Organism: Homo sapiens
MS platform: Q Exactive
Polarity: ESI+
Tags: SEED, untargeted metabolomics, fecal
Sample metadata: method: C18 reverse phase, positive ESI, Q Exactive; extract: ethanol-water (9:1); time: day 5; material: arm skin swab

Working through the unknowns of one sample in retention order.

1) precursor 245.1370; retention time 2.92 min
large (above 40% of base peak): [97.1012 [C7H13+ loss of C5H8O5] 125.0961 189.1122 [C9H17O4+ loss of C3H4O] 226.1804 245.1374 [precursor]]
medium (10-40%): [55.0547 [C4H7+ loss of C8H14O5] 67.0546 [C5H7+ loss of C7H14O5] 81.0701 [C6H9+ loss of C6H12O5] 83.0857 [C6H11+ loss of C6H10O5] 95.0856 [C7H11+ loss of C5H10O5] 107.0856 [C8H11+ loss of C4H10O5] 163.1482 171.1016 [C9H15O3+ loss of C3H6O2] 180.1748 227.1836]
small (below 10%): [57.0340 [C3H5O+ loss of C9H16O4] 57.0704 [C4H9+ loss of C8H12O5] 69.0339 [C4H5O+ loss of C8H16O4] 69.0702 [C5H9+ loss of C7H12O5] 79.0544 [C6H7+ loss of C6H14O5] 93.0700 [C7H9+ loss of C5H12O5] 97.0649 [C6H9O+ loss of C6H12O4] 98.1046 109.1014 [C8H13+ loss of C4H8O5] 111.0805 [C7H11O+ loss of C5H10O4] 121.1012 126.0995 135.0804 [C9H11O+ loss of C3H10O4] 153.0909 [C9H13O2+ loss of C3H8O3] 173.1329 181.1588 181.1781 190.1153 198.1851 208.1696 227.1271 [C12H19O4+ loss of H2O]]
Best ion formula, uncertain: C12H21O5+.

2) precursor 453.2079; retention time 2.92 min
large (above 40% of base peak): [209.0786 [C9H14NaO4+] 453.2083 [precursor]]
medium (10-40%): [125.0962 265.1046 [C12H18NaO5+ loss of C9H16O4]]
small (below 10%): [81.0701 [C6H9+] 93.0701 [C7H9+] 95.0493 [C6H7O+] 95.0856 [C7H11+] 97.1012 [C7H13+] 99.0441 [C5H7O2+] 107.0856 [C8H11+] 109.0648 [C7H9O+] 109.1014 [C8H13+] 123.0805 127.0754 [C7H11O2+] 151.0754 [C9H11O2+] 153.0915 [C9H13O2+] 165.0905 [C10H13O2+] 189.1122 [C9H17O4+] 210.0821 211.0942 [C9H16NaO4+] 245.1378 267.1201 [C12H20NaO5+ loss of C9H14O4] 336.1862]
C21H34NaO9+; most likely C21H34O9 as [M+Na]+. No structure assigned.

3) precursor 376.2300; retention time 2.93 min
large (above 40% of base peak): [99.0441 [C5H7O2+]]
medium (10-40%): [59.0496 [C3H7O+] 71.0495 [C4H7O+] 101.0598 [C5H9O2+] 107.0856 [C8H11+] 109.1013 [C8H13+] 125.0962]
small (below 10%): [55.0548 [C4H7+] 81.0701 [C6H9+] 83.0493 [C5H7O+] 85.0649 [C5H9O+] 93.0700 [C7H9+] 95.0492 [C6H7O+] 95.0856 [C7H11+] 97.0649 [C6H9O+] 99.0805 [C6H11O+] 100.0473 109.0649 [C7H9O+] 111.0805 [C7H11O+] 119.0855 [C9H11+] 121.1013 123.0805 127.0755 [C7H11O2+] 127.1118 [C8H15O+] 133.1012 [C10H13+] 135.0806 [C9H11O+] 137.0963 [C9H13O+] 141.0910 [C8H13O2+] 147.1170 [C11H15+] 149.0963 [C10H13O+] 153.0911 [C9H13O2+] 155.1067 [C9H15O2+] 165.0912 [C10H13O2+] 171.1020 [C9H15O3+] 183.1019 [C10H15O3+ loss of C8H19NO4] 209.1173]
C18H34NO7+; most likely C18H30O7 as [M+NH4]+. No structure assigned. This scan alone may not settle the call.

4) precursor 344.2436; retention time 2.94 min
large (above 40% of base peak): [99.0441 [C5H7O2+] 205.1224 223.1330 291.1949 [C18H27O3+ loss of 2 H2O + NH3] 309.2051 [C18H29O4+ loss of H2O + NH3]]
medium (10-40%): [71.0494 [C4H7O+] 109.0648 [C7H9O+] 123.0805 127.1117 [C8H15O+] 155.1067 [C9H15O2+ loss of C9H19NO3] 163.1118 [C11H15O+ loss of C7H19NO4] 206.1258 211.1327 [C12H19O3+ loss of C6H15NO2] 224.1364 249.1848 [C16H25O2+ loss of C2H9NO3] 273.1847 [C18H25O2+ loss of H9NO3] 292.1983 310.2086]
small (below 10%): [81.0700 [C6H9+] 93.0699 [C7H9+] 95.0855 [C7H11+] 99.0805 [C6H11O+] 107.0856 [C8H11+] 109.1012 [C8H13+] 111.0804 [C7H11O+] 119.0855 [C9H11+] 121.1012 125.0961 133.1012 [C10H13+] 137.0961 [C9H13O+] 145.1011 [C11H13+ loss of C7H21NO5] 151.1118 [C10H15O+ loss of C8H19NO4] 153.0910 [C9H13O2+ loss of C9H21NO3] 163.0755 [C10H11O2+ loss of C8H23NO3] 187.1117 [C13H15O+ loss of C5H19NO4] 193.1224]
C18H34NO5+; most likely C18H30O5 as [M+NH4]+. No structure assigned.

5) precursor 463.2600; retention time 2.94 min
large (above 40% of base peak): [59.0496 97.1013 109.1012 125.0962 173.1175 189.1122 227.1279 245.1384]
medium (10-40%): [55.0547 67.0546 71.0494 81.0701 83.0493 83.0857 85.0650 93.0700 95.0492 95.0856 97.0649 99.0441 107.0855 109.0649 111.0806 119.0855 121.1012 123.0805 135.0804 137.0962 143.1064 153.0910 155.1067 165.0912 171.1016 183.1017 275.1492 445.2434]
Fragments with one fitting formula: 119.0855 C9H11+, 109.1012 C8H13+, 107.0855 C8H11+, 97.1013 C7H13+, 95.0856 C7H11+, 93.0700 C7H9+, 83.0857 C6H11+, 81.0701 C6H9+, 67.0546 C5H7+, 59.0496 C3H7O+, 55.0547 C4H7+. Tentative formulas, best first: C26H40O5P+ 0.18.

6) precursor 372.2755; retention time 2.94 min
large (above 40% of base peak): [81.0701 [C6H9+] 95.0856 [C7H11+] 99.0441 [C5H7O2+] 125.0962 223.1331 309.2053 [C18H29O4+ loss of C2H9NO]]
medium (10-40%): [59.0496 [C3H7O+] 71.0494 [C4H7O+] 83.0493 [C5H7O+] 83.0857 [C6H11+] 93.0699 [C7H9+] 95.0492 [C6H7O+] 97.0649 [C6H9O+] 97.1013 [C7H13+] 99.0805 [C6H11O+] 107.0855 [C8H11+] 109.0649 [C7H9O+] 109.1013 [C8H13+] 111.0805 [C7H11O+] 119.0855 [C9H11+] 121.1012 123.0804 127.0754 [C7H11O2+] 127.1117 [C8H15O+] 133.1014 [C10H13+] 135.0804 [C9H11O+] 137.0962 [C9H13O+] 141.0910 [C8H13O2+] 149.0963 [C10H13O+] 151.0754 [C9H11O2+] 153.0910 [C9H13O2+] 155.1067 [C9H15O2+] 165.0910 [C10H13O2+] 167.1068 [C10H15O2+] 205.1226 291.1951 [C18H27O3+ loss of C2H11NO2]]
C20H38NO5+; most likely C20H34O5 as [M+NH4]+. No structure assigned. This scan alone may not settle the call.

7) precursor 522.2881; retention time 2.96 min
large (above 40% of base peak): [227.1279 [C12H19O4+] 245.1383 [C12H21O5+]]
medium (10-40%): [81.0700 [C6H9+] 97.1013 [C7H13+] 107.0856 [C8H11+] 109.1012 [C8H13+] 125.0962 133.1012 [C10H13+] 161.0961 [C11H13O+] 179.1067 [C11H15O2+] 189.1121 [C9H17O4+] 197.1172 [C11H17O3+] 228.1313 317.1595 [C15H25O7+] 487.2537 [C24H39O10+ loss of H2O + NH3]]
small (below 10%): [55.0547 [C4H7+] 67.0546 [C5H7+] 83.0856 [C6H11+] 93.0699 [C7H9+] 95.0491 [C6H7O+] 95.0855 [C7H11+] 99.0441 [C5H7O2+] 109.0649 [C7H9O+] 119.0856 [C9H11+] 123.0806 135.0804 [C9H11O+] 137.0596 [C8H9O2+] 143.1066 [C8H15O2+] 149.0962 [C10H13O+] 151.1118 [C10H15O+] 153.0909 [C9H13O2+] 171.1015 [C9H15O3+] 225.1121 [C12H17O4+] 243.1219 [C12H19O5+] 246.1417 488.2566]
Best ion formula, uncertain: C24H44NO11+.

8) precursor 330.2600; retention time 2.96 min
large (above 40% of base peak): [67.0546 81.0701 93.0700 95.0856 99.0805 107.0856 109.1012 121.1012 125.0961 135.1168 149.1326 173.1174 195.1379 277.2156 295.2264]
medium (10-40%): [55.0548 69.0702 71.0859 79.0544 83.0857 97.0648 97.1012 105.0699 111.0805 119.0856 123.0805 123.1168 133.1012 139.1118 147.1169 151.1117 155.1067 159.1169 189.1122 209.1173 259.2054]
Fragments with one fitting formula: 123.1168 C9H15+, 119.0856 C9H11+, 109.1012 C8H13+, 107.0856 C8H11+, 105.0699 C8H9+, 97.1012 C7H13+, 95.0856 C7H11+, 93.0700 C7H9+, 83.0857 C6H11+, 81.0701 C6H9+, 79.0544 C6H7+, 71.0859 C5H11+, 69.0702 C5H9+, 67.0546 C5H7+, 55.0548 C4H7+.

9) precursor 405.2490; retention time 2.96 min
large (above 40% of base peak): [97.1012 [C7H13+] 125.0961 189.1122 [C9H17O4+] 217.1437 [C11H21O4+ loss of C9H16O4] 245.1383 [C12H21O5+ loss of C8H16O3] 387.2380 [C20H35O7+ loss of H2O]]
medium (10-40%): [55.0548 [C4H7+] 67.0546 [C5H7+] 79.0545 [C6H7+] 81.0701 [C6H9+] 83.0857 [C6H11+] 107.0856 [C8H11+] 143.1067 [C8H15O2+] 153.0910 [C9H13O2+] 171.1016 [C9H15O3+] 227.1279 [C12H19O4+ loss of C8H18O4] 369.2276 [C20H33O6+ loss of 2 H2O] 388.2415]
small (below 10%): [69.0338 [C4H5O+] 69.0702 [C5H9+] 93.0699 [C7H9+] 98.1045 126.0994 135.0804 [C9H11O+] 149.0961 [C10H13O+] 190.1156 199.1327 [C11H19O3+] 218.1470 228.1313 246.1416 370.2311]
Best ion formula, uncertain: C20H37O8+.

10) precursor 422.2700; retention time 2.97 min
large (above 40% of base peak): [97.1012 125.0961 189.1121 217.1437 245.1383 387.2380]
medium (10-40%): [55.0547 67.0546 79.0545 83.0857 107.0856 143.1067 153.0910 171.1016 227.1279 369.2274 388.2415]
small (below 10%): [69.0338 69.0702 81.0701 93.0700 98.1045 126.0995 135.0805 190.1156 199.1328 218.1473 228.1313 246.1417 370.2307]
Fragments with one fitting formula: 107.0856 C8H11+, 97.1012 C7H13+, 83.0857 C6H11+, 81.0701 C6H9+, 79.0545 C6H7+, 67.0546 C5H7+, 55.0547 C4H7+.

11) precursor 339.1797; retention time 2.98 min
large (above 40% of base peak): [71.0495 [C4H7O+] 81.0701 [C6H9+] 83.0493 [C5H7O+] 85.0649 [C5H9O+] 93.0699 [C7H9+] 95.0492 [C6H7O+] 95.0856 [C7H11+] 97.0649 [C6H9O+] 99.0441 [C5H7O2+] 105.0700 [C8H9+] 107.0855 [C8H11+] 109.0649 [C7H9O+] 109.1013 [C8H13+] 111.0805 [C7H11O+] 119.0857 [C9H11+] 121.1012 123.0804 125.0597 [C7H9O2+] 125.0962 133.1012 [C10H13+] 135.0804 [C9H11O+] 137.0961 [C9H13O+] 139.0754 [C8H11O2+] 141.0909 [C8H13O2+ loss of C10H14O4] 149.0962 [C10H13O+ loss of C8H14O5] 151.0754 [C9H11O2+ loss of C9H16O4] 151.1119 [C10H15O+ loss of C8H12O5] 153.0909 [C9H13O2+ loss of C9H14O4] 165.0913 [C10H13O2+ loss of C8H14O4] 167.1066 [C10H15O2+ loss of C8H12O4] 177.0914 [C11H13O2+ loss of C7H14O4] 183.1017 [C10H15O3+ loss of C8H12O3] 195.1014 [C11H15O3+ loss of C7H12O3] 303.1584 [C18H23O4+ loss of 2 H2O] 321.1695 [C18H25O5+ loss of H2O] 339.1784 [precursor]]
C18H27O6+; most likely C18H26O6 as [M+H]+. No structure assigned. This scan alone may not settle the call.

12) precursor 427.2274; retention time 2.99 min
large (above 40% of base peak): [427.2282 [precursor]]
medium (10-40%): [59.0496 [C3H7O+]]
small (below 10%): [71.0495 [C4H7O+] 81.0701 [C6H9+] 83.0493 [C5H7O+] 93.0699 [C7H9+] 95.0492 [C6H7O+] 95.0856 [C7H11+] 97.0648 [C6H9O+] 99.0441 [C5H7O2+] 107.0855 [C8H11+] 109.0649 [C7H9O+] 109.1012 [C8H13+] 111.0804 [C7H11O+] 119.0854 [C9H11+] 121.1012 123.0806 125.0597 [C7H9O2+] 125.0960 127.0752 [C7H11O2+] 127.1119 [C8H15O+] 133.1009 [C10H13+] 135.0805 [C9H11O+] 137.0962 [C9H13O+] 139.0753 [C8H11O2+] 143.1067 [C8H15O2+] 149.0959 [C10H13O+] 153.0910 [C9H13O2+] 155.1071 [C9H15O2+] 163.1116 [C11H15O+] 165.0910 [C10H13O2+] 183.1014 [C10H15O3+] 209.1169 [C12H17O3+] 211.0941 [C9H16NaO4+] 375.2148 393.2257]
C20H36NaO8+; most likely C20H36O8 as [M+Na]+. No structure assigned.

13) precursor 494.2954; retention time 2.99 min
large (above 40% of base peak): [125.0961 133.1012 [C10H13+] 151.1119 [C10H15O+] 189.1122 [C9H17O4+] 227.1279 [C12H19O4+] 245.1381 [C12H21O5+] 459.2595 [C23H39O9+ loss of H2O + NH3]]
medium (10-40%): [67.0545 [C5H7+] 71.0494 [C4H7O+] 81.0701 [C6H9+] 83.0857 [C6H11+] 85.0649 [C5H9O+] 93.0700 [C7H9+] 95.0492 [C6H7O+] 95.0856 [C7H11+] 97.1012 [C7H13+] 99.0441 [C5H7O2+] 107.0855 [C8H11+] 109.0648 [C7H9O+] 109.1012 [C8H13+] 111.0806 [C7H11O+] 123.0805 127.0753 [C7H11O2+] 137.0596 [C8H9O2+] 149.0962 [C10H13O+] 153.0913 [C9H13O2+] 161.0961 [C11H13O+] 171.1019 [C9H15O3+] 179.1068 [C11H15O2+] 213.1119 [C11H17O4+] 215.1275 [C11H19O4+] 228.1309 253.1431 [C14H21O4+] 271.1537 [C14H23O5+] 289.1638 [C14H25O6+] 441.2480 [C23H37O8+ loss of 2 H2O + NH3]]
Best ion formula, uncertain: C23H44NO10+.

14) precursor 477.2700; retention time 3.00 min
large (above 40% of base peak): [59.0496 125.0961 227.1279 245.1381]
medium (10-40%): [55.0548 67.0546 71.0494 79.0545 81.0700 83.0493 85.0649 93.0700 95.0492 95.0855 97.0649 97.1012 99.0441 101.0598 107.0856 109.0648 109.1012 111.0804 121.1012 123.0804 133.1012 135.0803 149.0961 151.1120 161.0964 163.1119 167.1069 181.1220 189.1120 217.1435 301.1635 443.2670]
Tentative formulas, best first: C23H41O10+ 0.82; C24H37N4O6+ 0.10. Top candidate: [M+H]+ of C23H40O10. If C23H41O10+: peaks explained: 301.1635 C15H25O6+, 245.1381 C12H21O5+, 227.1279 C12H19O4+, 217.1435 C11H21O4+, 189.1120 C9H17O4+, 181.1220 C11H17O2+, 167.1069 C10H15O2+, 163.1119 C11H15O+, 161.0964 C11H13O+, 151.1120 C10H15O+, 149.0961 C10H13O+, 135.0803 C9H11O+, 133.1012 C10H13+, 111.0804 C7H11O+, 109.1012 C8H13+, 109.0648 C7H9O+, 107.0856 C8H11+, 101.0598 C5H9O2+, 99.0441 C5H7O2+, 97.1012 C7H13+, 97.0649 C6H9O+, 95.0855 C7H11+, 95.0492 C6H7O+, 93.0700 C7H9+, 85.0649 C5H9O+, 83.0493 C5H7O+, 81.0700 C6H9+, 79.0545 C6H7+, 71.0494 C4H7O+, 67.0546 C5H7+, 59.0496 C3H7O+, 55.0548 C4H7+.

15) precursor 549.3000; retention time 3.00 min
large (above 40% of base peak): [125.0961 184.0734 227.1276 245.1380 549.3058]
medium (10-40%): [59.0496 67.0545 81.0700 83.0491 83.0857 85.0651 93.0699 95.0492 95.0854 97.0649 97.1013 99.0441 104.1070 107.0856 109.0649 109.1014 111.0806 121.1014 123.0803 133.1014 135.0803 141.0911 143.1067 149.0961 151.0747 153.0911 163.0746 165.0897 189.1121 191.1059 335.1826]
Fragments with one fitting formula: 133.1014 C10H13+, 109.1014 C8H13+, 107.0856 C8H11+, 104.1070 C5H14NO+, 97.1013 C7H13+, 95.0854 C7H11+, 93.0699 C7H9+, 83.0857 C6H11+, 81.0700 C6H9+, 67.0545 C5H7+, 59.0496 C3H7O+. Commonly read as 104.1070 (choline), though other structures fit.

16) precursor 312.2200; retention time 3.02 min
large (above 40% of base peak): [67.0546 [C5H7+] 81.0700 [C6H9+] 93.0699 [C7H9+] 95.0855 [C7H11+] 98.0965 [C6H12N+] 99.0441 [C5H7O2+] 99.0804 [C6H11O+] 107.0856 [C8H11+] 109.1012 [C8H13+] 121.1011 123.0804 125.0961 133.1012 [C10H13+ loss of C7H17NO4] 140.1069 [C8H14NO+ loss of C9H16O3] 275.2003 312.2167 [precursor]]
medium (10-40%): [71.0494 [C4H7O+] 83.0857 [C6H11+] 85.0649 [C5H9O+] 97.0648 [C6H9O+] 105.0699 [C8H9+] 111.0804 [C7H11O+] 119.0855 [C9H11+ loss of C8H19NO4] 125.0597 [C7H9O2+ loss of C10H21NO2] 127.1117 [C8H15O+ loss of C9H15NO3] 135.1168 [C10H15+ loss of C7H15NO4] 137.0960 [C9H13O+ loss of C8H17NO3] 141.0910 [C8H13O2+ loss of C9H17NO2] 147.1169 [C11H15+ loss of C6H15NO4] 149.0962 [C10H13O+ loss of C7H17NO3] 151.1118 [C10H15O+ loss of C7H15NO3] 155.1066 [C9H15O2+ loss of C8H15NO2] 165.1275 [C11H17O+ loss of C6H13NO3] 209.1174 [C12H17O3+ loss of C5H13NO] 277.2157 293.2107]
Best ion formula, uncertain: C17H30NO4+.
